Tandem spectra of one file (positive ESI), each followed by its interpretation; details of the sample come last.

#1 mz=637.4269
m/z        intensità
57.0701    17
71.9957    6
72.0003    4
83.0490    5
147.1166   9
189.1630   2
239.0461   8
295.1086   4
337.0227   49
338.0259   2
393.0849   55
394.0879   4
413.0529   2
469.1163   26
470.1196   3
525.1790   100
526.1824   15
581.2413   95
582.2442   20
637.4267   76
The ion is C34H62NaO9+. Another ion of the same compound would help confirm this. Some main peaks are unassigned, so the spectrum may be mixed. Eluted at 602 s.

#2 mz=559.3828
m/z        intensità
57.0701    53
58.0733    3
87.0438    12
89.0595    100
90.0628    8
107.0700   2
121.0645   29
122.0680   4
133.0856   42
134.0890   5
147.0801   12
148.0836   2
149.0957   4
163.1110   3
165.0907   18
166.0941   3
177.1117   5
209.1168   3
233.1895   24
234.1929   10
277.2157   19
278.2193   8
[M+H]+ of C30H54O9; best candidate, uncertain: Anapoe-X-114, CC(C)(C)CC(C)(C)c1ccc(OCCOCCOCCOCCOCCOCCOCCOCCO)cc1. Class: Benzene and substituted derivatives. Estimated probability 0.70. Eluted at 606 s.
Possible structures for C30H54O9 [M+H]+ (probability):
70% Anapoe-X-114, CC(C)(C)CC(C)(C)c1ccc(OCCOCCOCCOCCOCCOCCOCCOCCO)cc1
30% other
Peaks:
57.0701 C4H9+
87.0438 C4H7O2+
89.0595 C4H9O2+
121.0645 C8H9O+
133.0856 C6H13O3+
147.0801 C10H11O+
165.0907 C10H13O2+
177.1117 C8H17O4+
233.1895 C16H25O+
277.2157 C18H29O2+

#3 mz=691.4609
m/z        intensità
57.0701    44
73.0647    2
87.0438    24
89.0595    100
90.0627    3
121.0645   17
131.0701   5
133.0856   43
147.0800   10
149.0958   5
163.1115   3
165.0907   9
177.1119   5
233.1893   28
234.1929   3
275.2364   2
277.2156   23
[M+H]+ of C36H66O12; best candidate, uncertain: Octoxynol-11, CC(C)(C)CC(C)(C)c1ccc(OCCOCCOCCOCCOCCOCCOCCOCCOCCOCCOCCO)cc1. Class: Benzene and substituted derivatives. Estimated probability 0.53. Eluted at 609 s.
Possible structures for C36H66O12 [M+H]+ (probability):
53% Octoxynol-11, CC(C)(C)CC(C)(C)c1ccc(OCCOCCOCCOCCOCCOCCOCCOCCOCCOCCOCCO)cc1
5% CCCCCCCCc1ccc(OCCOCCOCCOCCOCCOCCOCCOCCOCCOCCOCCO)cc1
42% other
Peaks:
57.0701 C4H9+
87.0438 C4H7O2+
89.0595 C4H9O2+
121.0645 C8H9O+
131.0701 C6H11O3+
133.0856 C6H13O3+
147.0800 C10H11O+
149.0958 C10H13O+
165.0907 C10H13O2+
177.1119 C8H17O4+
233.1893 C16H25O+
277.2156 C18H29O2+

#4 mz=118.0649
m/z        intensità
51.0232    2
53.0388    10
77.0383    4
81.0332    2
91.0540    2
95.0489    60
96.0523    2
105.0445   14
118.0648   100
Best ion formula, uncertain: C8H8N+. Eluted at 613 s.

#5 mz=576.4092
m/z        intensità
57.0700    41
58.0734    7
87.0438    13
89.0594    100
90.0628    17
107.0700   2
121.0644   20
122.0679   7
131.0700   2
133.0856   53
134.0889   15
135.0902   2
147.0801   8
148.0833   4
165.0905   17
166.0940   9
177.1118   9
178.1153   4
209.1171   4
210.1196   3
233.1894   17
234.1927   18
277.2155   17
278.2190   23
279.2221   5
Likely Anapoe-X-114, CC(C)(C)CC(C)(C)c1ccc(OCCOCCOCCOCCOCCOCCOCCOCCO)cc1 (C30H54O9, [M+NH4]+). Class: Benzene and substituted derivatives. Estimated probability 0.71. Eluted at 614 s.
Possible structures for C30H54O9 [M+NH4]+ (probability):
71% Anapoe-X-114, CC(C)(C)CC(C)(C)c1ccc(OCCOCCOCCOCCOCCOCCOCCOCCO)cc1
29% other
Peaks:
57.0700 C4H9+ from *C(C)(C)C
87.0438 C4H7O2+
89.0594 C4H9O2+ from *CCOCCO
121.0644 C8H9O+
133.0856 C6H13O3+ from *CCOCCOCCO
147.0801 C10H11O+
165.0905 C10H13O2+
177.1118 C8H17O4+ from *CCOCCOCCOCCO
209.1171 C12H17O3+
233.1894 C16H25O+ from *CCOc1ccc(C(C)(C)CC(C)(C)C)cc1
277.2155 C18H29O2+ from *CCOCCOc1ccc(C(C)(C)CC(C)(C)C)cc1

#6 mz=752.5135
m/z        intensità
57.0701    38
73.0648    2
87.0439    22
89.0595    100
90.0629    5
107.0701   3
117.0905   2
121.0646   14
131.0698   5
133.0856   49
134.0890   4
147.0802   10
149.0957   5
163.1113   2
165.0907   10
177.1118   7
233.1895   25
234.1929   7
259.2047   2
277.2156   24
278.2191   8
Likely CC(C)(C)CC(C)(C)c1ccc(OCCOCCOCCOCCOCCOCCOCCOCCOCCOCCOCCOCCO)cc1 (C38H70O13, [M+NH4]+). Class: Benzene and substituted derivatives. Estimated probability 0.75. Eluted at 615 s.
Possible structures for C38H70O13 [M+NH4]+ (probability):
75% CC(C)(C)CC(C)(C)c1ccc(OCCOCCOCCOCCOCCOCCOCCOCCOCCOCCOCCOCCO)cc1
4% CCCCCCCCc1ccc(OCCOCCOCCOCCOCCOCCOCCOCCOCCOCCOCCOCCO)cc1
21% other
Peaks:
57.0701 C4H9+ from *C(C)(C)C
87.0439 C4H7O2+
89.0595 C4H9O2+ from *CCOCCO
121.0646 C8H9O+
131.0698 C6H11O3+
133.0856 C6H13O3+ from *CCOCCOCCO
147.0802 C10H11O+
149.0957 C10H13O+
165.0907 C10H13O2+
177.1118 C8H17O4+ from *CCOCCOCCOCCO
233.1895 C16H25O+ from *CCOc1ccc(C(C)(C)CC(C)(C)C)cc1
277.2156 C18H29O2+ from *CCOCCOc1ccc(C(C)(C)CC(C)(C)C)cc1

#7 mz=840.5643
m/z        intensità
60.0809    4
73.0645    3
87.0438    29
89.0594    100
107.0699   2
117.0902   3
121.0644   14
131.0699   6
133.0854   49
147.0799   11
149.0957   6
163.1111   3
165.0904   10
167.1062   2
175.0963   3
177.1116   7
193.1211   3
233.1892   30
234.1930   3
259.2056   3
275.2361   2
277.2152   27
C42H82NO15+; most likely C42H78O15 as [M+NH4]+. No structure assigned. Estimated probability 0.73. Eluted at 630 s.
Possible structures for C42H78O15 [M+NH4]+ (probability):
30% Triton X-100.14, CC(C)(C)CC(C)(C)c1ccc(OCCOCCOCCOCCOCCOCCOCCOCCOCCOCCOCCOCCOCCOCCO)cc1
15% CCCCCCCCc1ccc(OCCOCCOCCOCCOCCOCCOCCOCCOCCOCCOCCOCCOCCOCCO)cc1
55% other
Peaks:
87.0438 C4H7O2+
89.0594 C4H9O2+
121.0644 C8H9O+
131.0699 C6H11O3+
133.0854 C6H13O3+
147.0799 C10H11O+
149.0957 C10H13O+
165.0904 C10H13O2+
177.1116 C8H17O4+
233.1892 C16H25O+
277.2152 C18H29O2+

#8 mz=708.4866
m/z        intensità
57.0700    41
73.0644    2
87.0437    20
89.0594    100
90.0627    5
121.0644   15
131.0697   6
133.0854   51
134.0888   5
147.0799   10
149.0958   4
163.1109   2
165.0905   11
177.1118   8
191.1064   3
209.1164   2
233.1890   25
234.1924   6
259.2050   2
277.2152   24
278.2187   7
Likely Octoxynol-11, CC(C)(C)CC(C)(C)c1ccc(OCCOCCOCCOCCOCCOCCOCCOCCOCCOCCOCCO)cc1 (C36H66O12, [M+NH4]+). Class: Benzene and substituted derivatives. Estimated probability 0.76. Eluted at 631 s.
Possible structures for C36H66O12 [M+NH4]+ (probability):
76% Octoxynol-11, CC(C)(C)CC(C)(C)c1ccc(OCCOCCOCCOCCOCCOCCOCCOCCOCCOCCOCCO)cc1
3% CCCCCCCCc1ccc(OCCOCCOCCOCCOCCOCCOCCOCCOCCOCCOCCO)cc1
21% other
Peaks:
57.0700 C4H9+ from *C(C)(C)C
87.0437 C4H7O2+
89.0594 C4H9O2+ from *CCOCCO
121.0644 C8H9O+
131.0697 C6H11O3+
133.0854 C6H13O3+ from *CCOCCOCCO
147.0799 C10H11O+
165.0905 C10H13O2+
177.1118 C8H17O4+ from *CCOCCOCCOCCO
233.1890 C16H25O+ from *CCOc1ccc(C(C)(C)CC(C)(C)C)cc1
277.2152 C18H29O2+ from *CCOCCOc1ccc(C(C)(C)CC(C)(C)C)cc1

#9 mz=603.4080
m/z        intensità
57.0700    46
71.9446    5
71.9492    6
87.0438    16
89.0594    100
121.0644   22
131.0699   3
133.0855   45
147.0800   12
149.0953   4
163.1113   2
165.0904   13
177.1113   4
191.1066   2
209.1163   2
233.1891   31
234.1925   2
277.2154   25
[M+H]+ of C32H58O10; best candidate, uncertain: Igepal CA, CC(C)(C)CC(C)(C)c1ccc(OCCOCCOCCOCCOCCOCCOCCOCCOCCO)cc1. Class: Benzene and substituted derivatives. Estimated probability 0.57. Eluted at 631 s.
Possible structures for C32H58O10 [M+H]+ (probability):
57% Igepal CA, CC(C)(C)CC(C)(C)c1ccc(OCCOCCOCCOCCOCCOCCOCCOCCOCCO)cc1
43% other
Peaks:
57.0700 C4H9+
87.0438 C4H7O2+
89.0594 C4H9O2+
121.0644 C8H9O+
133.0855 C6H13O3+
147.0800 C10H11O+
149.0953 C10H13O+
165.0904 C10H13O2+
177.1113 C8H17O4+
233.1891 C16H25O+
277.2154 C18H29O2+

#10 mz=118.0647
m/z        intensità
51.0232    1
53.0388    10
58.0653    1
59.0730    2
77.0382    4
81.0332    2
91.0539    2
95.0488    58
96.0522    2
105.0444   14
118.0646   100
Best ion formula, uncertain: C8H8N+. Eluted at 634 s.

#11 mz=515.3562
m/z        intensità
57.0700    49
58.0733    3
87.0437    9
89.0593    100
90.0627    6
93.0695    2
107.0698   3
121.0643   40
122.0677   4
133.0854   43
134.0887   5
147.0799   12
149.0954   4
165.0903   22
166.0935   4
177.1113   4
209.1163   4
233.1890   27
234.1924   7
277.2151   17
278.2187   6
Likely CC(C)(C)CC(C)(C)c1ccc(OCCOCCOCCOCCOCCOCCOCCO)cc1 (C28H50O8, [M+H]+). Class: Benzene and substituted derivatives. Estimated probability 0.72. Eluted at 637 s.
Possible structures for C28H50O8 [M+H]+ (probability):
72% CC(C)(C)CC(C)(C)c1ccc(OCCOCCOCCOCCOCCOCCOCCO)cc1
28% other
Peaks:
57.0700 C4H9+ from *C(C)(C)C
87.0437 C4H7O2+
121.0643 C8H9O+
147.0799 C10H11O+
149.0954 C10H13O+
165.0903 C10H13O2+
233.1890 C16H25O+ from *CCOc1ccc(C(C)(C)CC(C)(C)C)cc1
277.2151 C18H29O2+ from *CCOCCOc1ccc(C(C)(C)CC(C)(C)C)cc1

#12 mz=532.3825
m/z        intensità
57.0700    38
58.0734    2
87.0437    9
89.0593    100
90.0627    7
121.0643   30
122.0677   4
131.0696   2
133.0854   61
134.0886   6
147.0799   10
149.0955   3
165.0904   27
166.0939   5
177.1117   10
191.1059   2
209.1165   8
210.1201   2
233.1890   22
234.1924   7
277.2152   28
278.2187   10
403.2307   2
Likely CC(C)(C)CC(C)(C)c1ccc(OCCOCCOCCOCCOCCOCCOCCO)cc1 (C28H50O8, [M+NH4]+). Class: Benzene and substituted derivatives. Estimated probability 0.78. Eluted at 637 s.
Possible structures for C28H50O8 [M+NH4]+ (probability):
78% CC(C)(C)CC(C)(C)c1ccc(OCCOCCOCCOCCOCCOCCOCCO)cc1
22% other
Peaks:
57.0700 C4H9+ from *C(C)(C)C
87.0437 C4H7O2+
121.0643 C8H9O+
147.0799 C10H11O+
165.0904 C10H13O2+
209.1165 C12H17O3+
233.1890 C16H25O+ from *CCOc1ccc(C(C)(C)CC(C)(C)C)cc1
277.2152 C18H29O2+ from *CCOCCOc1ccc(C(C)(C)CC(C)(C)C)cc1

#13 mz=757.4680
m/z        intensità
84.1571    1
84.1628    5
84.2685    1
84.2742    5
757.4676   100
The ion is C38H70NaO13+. Another ion of the same compound would help confirm this. Eluted at 638 s.

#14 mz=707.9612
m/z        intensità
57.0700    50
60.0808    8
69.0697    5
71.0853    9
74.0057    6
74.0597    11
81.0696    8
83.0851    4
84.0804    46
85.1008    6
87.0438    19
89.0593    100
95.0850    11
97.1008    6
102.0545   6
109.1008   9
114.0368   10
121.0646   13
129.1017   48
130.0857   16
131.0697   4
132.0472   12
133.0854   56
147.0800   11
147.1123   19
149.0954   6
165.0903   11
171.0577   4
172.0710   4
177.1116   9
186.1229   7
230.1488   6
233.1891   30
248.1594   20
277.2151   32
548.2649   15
Fragments with one fitting formula: 149.0954 C10H13O+, 147.1123 C6H15N2O2+, 133.0854 C6H13O3+, 130.0857 C6H12NO2+, 129.1017 C6H13N2O+, 121.0646 C8H9O+, 109.1008 C8H13+, 102.0545 C4H8NO2+, 97.1008 C7H13+, 95.0850 C7H11+, 89.0593 C4H9O2+, 87.0438 C4H7O2+, 85.1008 C6H13+, 84.0804 C5H10N+, 81.0696 C6H9+, 74.0597 C3H8NO+, 71.0853 C5H11+, 69.0697 C5H9+, 60.0808 C3H10N+, 57.0700 C4H9+. Possible markers: 133.0854 (polyethylene glycol unit), 89.0593 (polyethylene glycol unit), 84.0804 (lysine or pipecolate immonium). Eluted at 638 s.

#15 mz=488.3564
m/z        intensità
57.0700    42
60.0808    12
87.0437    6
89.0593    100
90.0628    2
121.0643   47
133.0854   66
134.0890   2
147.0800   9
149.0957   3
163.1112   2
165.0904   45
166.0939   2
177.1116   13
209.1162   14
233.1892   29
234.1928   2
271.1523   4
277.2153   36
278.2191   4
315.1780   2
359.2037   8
Likely CC(C)(C)CC(C)(C)c1ccc(OCCOCCOCCOCCOCCOCCO)cc1 (C26H46O7, [M+NH4]+). Class: Benzene and substituted derivatives. Estimated probability 0.77. Eluted at 639 s.
Possible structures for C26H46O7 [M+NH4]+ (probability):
77% CC(C)(C)CC(C)(C)c1ccc(OCCOCCOCCOCCOCCOCCO)cc1
23% other
Peaks:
57.0700 C4H9+ from *C(C)(C)C
87.0437 C4H7O2+
121.0643 C8H9O+
147.0800 C10H11O+
165.0904 C10H13O2+
209.1162 C12H17O3+
233.1892 C16H25O+ from *CCOc1ccc(C(C)(C)CC(C)(C)C)cc1

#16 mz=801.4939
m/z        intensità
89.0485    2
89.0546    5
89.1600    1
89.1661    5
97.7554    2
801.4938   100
The ion is C40H74NaO14+. Another ion of the same compound would help confirm this. Eluted at 640 s.

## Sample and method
Species: Staphylococcus aureus
Mass spectrometer: Q Exactive Plus
Extract: trypsin digest in MeOH/H2O 1:1
Material: purified lipoprotein Lpl1 tryptic digest
Strain: SA113
Dataset: Staphylococcus aureus lipopeptides
